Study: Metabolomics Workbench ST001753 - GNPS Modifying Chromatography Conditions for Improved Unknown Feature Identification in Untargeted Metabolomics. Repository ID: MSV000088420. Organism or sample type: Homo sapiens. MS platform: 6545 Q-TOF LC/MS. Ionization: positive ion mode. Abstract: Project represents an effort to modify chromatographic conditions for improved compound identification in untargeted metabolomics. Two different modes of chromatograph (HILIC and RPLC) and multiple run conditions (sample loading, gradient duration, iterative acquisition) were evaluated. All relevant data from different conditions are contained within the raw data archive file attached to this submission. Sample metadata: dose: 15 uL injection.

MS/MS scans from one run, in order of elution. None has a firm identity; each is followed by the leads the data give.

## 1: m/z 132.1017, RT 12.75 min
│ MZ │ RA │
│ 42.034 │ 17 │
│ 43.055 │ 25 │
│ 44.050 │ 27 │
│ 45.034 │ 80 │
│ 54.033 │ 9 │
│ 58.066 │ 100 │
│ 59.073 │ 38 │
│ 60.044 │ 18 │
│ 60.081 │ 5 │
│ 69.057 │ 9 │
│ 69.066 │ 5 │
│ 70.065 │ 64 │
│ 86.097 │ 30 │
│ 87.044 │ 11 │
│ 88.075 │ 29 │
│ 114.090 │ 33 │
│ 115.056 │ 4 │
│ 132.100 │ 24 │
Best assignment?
Composition C6H14NO2+; not identified further.
Assigned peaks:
  m/z 42.034 C2H4N+
  m/z 43.055 C3H7+
  m/z 44.050 C2H6N+
  m/z 45.034 C2H5O+
  m/z 54.033 C3H4N+
  m/z 60.044 C2H6NO+
  m/z 60.081 C3H10N+
  m/z 70.065 C4H8N+
  m/z 86.097 C5H12N+
  m/z 87.044 C4H7O2+
  m/z 88.075 C4H10NO+

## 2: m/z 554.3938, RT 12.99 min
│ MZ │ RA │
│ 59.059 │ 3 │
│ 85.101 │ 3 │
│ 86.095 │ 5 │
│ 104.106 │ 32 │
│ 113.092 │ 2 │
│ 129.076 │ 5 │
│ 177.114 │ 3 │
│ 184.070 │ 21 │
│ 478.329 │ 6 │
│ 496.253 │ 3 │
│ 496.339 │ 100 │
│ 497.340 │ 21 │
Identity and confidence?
Best ion formula, uncertain: C26H57N3O7P+.
Assigned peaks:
  m/z 104.106 C5H14NO+
  m/z 478.329 C24H49NO6P+
  m/z 496.339 C24H51NO7P+

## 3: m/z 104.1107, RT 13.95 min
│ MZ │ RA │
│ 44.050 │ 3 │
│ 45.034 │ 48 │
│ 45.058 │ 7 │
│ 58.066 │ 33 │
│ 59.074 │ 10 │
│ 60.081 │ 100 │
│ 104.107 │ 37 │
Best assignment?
No formula scored well. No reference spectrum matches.

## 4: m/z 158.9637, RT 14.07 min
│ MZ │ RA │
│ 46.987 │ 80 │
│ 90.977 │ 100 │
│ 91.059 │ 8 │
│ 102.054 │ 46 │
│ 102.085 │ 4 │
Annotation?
Likely inorganic or metal-containing ion.

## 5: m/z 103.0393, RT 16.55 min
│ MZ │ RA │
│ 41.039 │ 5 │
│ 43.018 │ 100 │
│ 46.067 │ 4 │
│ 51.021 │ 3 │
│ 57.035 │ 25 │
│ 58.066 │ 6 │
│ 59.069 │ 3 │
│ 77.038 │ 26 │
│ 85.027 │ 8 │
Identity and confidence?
[M+H]+ of C4H6O3; best candidate, uncertain: Acetoacetic acid, CC(=O)CC(=O)O. This scan alone may not settle the call.
Chance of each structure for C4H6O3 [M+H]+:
  Acetoacetic acid, CC(=O)CC(=O)O, p=59%
  not listed, p=41%
Assigned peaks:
  m/z 41.039 C3H5+
  m/z 43.018 C2H3O+
  m/z 85.027 C4H5O2+

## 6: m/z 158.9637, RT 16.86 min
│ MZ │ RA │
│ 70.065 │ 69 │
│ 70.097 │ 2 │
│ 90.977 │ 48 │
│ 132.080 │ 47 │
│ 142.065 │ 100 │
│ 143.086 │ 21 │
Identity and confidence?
No formula scored well. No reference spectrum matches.

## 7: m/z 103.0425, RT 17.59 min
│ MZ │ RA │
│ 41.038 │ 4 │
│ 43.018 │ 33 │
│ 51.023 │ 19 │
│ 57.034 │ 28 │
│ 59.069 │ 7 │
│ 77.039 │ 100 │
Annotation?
No formula scored well. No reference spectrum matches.

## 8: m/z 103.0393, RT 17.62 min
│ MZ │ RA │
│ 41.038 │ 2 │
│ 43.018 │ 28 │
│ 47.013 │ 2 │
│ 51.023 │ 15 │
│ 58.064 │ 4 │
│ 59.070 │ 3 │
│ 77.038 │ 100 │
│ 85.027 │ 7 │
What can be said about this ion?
Composition C4H7O3+; not identified further. Some main peaks are unassigned, so the spectrum may be mixed.

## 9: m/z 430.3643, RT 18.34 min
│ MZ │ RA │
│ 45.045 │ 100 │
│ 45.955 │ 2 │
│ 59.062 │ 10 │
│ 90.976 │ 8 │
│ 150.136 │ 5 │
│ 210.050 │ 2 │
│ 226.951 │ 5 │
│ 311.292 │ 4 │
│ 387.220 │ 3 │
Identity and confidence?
Candidate ion formulas, none certain: C23H48N3O4+ 0.31. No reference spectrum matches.

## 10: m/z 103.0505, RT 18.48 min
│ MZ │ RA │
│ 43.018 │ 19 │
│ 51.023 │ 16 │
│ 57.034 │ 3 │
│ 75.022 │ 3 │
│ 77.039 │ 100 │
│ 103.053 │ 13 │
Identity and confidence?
By mass alone: 51.023 C4H3+, 43.018 C2H3O+. No formula scored well. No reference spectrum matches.

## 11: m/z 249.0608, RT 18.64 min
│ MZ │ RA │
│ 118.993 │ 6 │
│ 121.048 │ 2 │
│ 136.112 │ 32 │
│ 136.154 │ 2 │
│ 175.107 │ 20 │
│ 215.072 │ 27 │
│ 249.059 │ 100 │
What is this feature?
Neutral losses: H2S to 215.072. No formula scored well. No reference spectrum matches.

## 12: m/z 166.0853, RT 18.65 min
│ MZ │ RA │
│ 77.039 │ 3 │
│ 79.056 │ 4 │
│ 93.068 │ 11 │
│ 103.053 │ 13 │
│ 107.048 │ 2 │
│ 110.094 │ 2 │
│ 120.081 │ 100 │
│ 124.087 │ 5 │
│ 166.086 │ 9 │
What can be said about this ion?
Best ion formula, uncertain: C9H12NO2+. This scan alone may not settle the call.
Chance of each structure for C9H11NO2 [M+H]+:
  Phenylalanine, NC(Cc1ccccc1)C(=O)O, p=31%
  not listed, p=69%
Assigned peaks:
  m/z 120.081 C8H10N+
  m/z 166.086 precursor

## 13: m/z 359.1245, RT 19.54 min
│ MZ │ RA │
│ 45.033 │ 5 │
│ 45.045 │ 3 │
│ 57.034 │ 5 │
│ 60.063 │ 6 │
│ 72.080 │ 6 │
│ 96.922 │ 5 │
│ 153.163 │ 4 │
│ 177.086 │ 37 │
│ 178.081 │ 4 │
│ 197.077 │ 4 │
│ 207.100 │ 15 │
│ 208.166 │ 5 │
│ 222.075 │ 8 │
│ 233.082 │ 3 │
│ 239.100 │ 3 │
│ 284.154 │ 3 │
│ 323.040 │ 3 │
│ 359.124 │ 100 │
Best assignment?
By mass alone: 153.163 C11H21+, 72.080 C4H10N+, 57.034 C3H5O+, 45.033 C2H5O+. Candidate ion formulas, none certain: C18H19N2O6+ 0.48. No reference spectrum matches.

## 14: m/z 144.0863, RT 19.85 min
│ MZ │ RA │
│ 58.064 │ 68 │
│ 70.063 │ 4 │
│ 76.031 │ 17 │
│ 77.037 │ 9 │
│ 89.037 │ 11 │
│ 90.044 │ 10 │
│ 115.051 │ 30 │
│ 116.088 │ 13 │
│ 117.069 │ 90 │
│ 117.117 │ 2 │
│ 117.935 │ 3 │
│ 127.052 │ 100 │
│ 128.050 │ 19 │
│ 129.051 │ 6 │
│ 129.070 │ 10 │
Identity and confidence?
No formula scored well. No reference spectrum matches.

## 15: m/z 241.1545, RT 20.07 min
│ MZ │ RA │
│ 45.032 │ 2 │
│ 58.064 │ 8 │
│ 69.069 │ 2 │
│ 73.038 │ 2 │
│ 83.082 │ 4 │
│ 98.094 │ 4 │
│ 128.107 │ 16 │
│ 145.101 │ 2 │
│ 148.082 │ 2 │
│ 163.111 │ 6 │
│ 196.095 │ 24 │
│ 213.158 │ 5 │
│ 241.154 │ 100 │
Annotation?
Best ion formula, uncertain: C12H21N2O3+. This scan alone may not settle the call.

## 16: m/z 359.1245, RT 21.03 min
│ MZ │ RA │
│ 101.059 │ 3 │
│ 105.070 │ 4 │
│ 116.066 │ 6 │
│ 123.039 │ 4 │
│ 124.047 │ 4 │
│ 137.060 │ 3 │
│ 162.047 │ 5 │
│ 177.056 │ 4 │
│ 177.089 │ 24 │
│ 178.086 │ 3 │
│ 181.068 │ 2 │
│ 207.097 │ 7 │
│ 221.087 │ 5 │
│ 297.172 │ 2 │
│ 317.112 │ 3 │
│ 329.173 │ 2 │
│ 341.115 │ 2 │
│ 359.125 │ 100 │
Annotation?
Neutral losses: C2H2O to 317.112. By mass alone: 137.060 C8H9O2+, 105.070 C8H9+. No formula scored well. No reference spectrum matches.

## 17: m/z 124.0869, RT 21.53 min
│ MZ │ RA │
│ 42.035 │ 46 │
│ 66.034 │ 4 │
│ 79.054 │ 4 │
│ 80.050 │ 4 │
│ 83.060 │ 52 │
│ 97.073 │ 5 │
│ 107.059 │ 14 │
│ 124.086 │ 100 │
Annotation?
Composition C6H10N3+; not identified further. This scan alone may not settle the call.

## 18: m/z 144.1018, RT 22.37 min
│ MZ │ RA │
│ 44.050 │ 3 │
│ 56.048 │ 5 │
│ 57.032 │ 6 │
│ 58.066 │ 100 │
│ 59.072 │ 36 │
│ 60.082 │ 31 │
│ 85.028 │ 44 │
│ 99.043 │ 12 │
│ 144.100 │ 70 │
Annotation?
Neutral losses: C2H7N to 99.043, C3H9N to 85.028. By mass alone: 85.028 C4H5O2+. Commonly read as 85.028 (the acylcarnitine marker), though other structures fit. No formula scored well. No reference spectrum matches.

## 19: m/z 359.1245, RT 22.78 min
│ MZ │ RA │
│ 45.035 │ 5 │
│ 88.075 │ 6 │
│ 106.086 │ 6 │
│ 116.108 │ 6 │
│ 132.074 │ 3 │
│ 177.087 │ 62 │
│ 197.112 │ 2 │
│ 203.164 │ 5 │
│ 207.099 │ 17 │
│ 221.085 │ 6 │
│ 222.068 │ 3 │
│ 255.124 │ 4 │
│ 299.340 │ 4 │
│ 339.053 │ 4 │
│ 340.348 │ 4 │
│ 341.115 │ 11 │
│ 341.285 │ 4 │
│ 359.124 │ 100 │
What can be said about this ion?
By mass alone: 106.086 C4H12NO2+, 88.075 C4H10NO+. No formula scored well. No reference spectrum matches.

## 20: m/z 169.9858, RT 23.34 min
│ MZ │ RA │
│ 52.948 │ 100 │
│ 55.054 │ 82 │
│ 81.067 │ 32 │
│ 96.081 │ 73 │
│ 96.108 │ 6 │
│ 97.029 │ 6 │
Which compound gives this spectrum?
No formula scored well. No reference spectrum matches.

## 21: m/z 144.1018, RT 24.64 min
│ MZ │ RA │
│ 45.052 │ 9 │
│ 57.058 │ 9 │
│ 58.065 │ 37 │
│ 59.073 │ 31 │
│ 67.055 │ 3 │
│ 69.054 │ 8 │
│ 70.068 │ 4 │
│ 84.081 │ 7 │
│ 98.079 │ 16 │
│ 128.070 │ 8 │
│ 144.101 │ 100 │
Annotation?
Composition C7H14NO2+; not identified further. This scan alone may not settle the call.
Assigned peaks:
  m/z 58.065 C3H8N+
  m/z 67.055 C5H7+
  m/z 84.081 C5H10N+
  m/z 128.070 C6H10NO2+
  m/z 144.101 precursor

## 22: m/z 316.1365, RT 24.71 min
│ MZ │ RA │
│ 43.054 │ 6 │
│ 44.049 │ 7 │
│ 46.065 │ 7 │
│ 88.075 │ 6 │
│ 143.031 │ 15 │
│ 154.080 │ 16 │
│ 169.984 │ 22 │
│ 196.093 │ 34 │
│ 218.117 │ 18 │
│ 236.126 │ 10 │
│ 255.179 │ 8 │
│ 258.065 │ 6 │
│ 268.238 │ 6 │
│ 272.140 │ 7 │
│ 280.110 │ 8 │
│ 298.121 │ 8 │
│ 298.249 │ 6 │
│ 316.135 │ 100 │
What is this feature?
Composition C12H23NNaO7+; not identified further. This scan alone may not settle the call.

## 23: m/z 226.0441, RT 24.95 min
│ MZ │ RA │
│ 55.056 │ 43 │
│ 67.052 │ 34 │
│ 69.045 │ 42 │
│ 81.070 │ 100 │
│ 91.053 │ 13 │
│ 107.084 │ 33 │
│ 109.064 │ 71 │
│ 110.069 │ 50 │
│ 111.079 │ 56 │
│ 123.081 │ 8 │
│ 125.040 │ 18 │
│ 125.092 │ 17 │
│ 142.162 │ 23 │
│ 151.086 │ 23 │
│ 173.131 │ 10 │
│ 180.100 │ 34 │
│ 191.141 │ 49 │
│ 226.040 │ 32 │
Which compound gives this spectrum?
By mass alone: 69.045 C3H5N2+. No formula scored well. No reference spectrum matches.

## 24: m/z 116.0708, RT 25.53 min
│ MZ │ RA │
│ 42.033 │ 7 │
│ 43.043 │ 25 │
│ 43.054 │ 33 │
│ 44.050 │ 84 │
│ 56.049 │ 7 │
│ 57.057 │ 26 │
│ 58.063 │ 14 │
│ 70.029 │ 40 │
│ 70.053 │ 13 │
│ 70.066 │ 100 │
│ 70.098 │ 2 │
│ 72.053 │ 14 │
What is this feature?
Composition C5H10NO2+; not identified further. This scan alone may not settle the call.

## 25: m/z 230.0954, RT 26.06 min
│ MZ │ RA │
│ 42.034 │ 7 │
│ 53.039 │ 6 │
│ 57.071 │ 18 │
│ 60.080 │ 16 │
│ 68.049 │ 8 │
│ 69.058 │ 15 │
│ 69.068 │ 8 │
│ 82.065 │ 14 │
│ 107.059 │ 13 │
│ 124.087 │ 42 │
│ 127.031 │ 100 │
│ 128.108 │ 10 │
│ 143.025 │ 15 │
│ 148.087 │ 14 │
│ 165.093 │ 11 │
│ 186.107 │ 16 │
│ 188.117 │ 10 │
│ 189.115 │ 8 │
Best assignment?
Composition C9H16N3O2S+; not identified further. This scan alone may not settle the call.
Assigned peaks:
  m/z 42.034 C2H4N+
  m/z 53.039 C4H5+
  m/z 60.080 C3H10N+
  m/z 68.049 C4H6N+
  m/z 82.065 C5H8N+
  m/z 124.087 C6H10N3+
  m/z 127.031 C5H7N2S+
  m/z 148.087 C8H10N3+
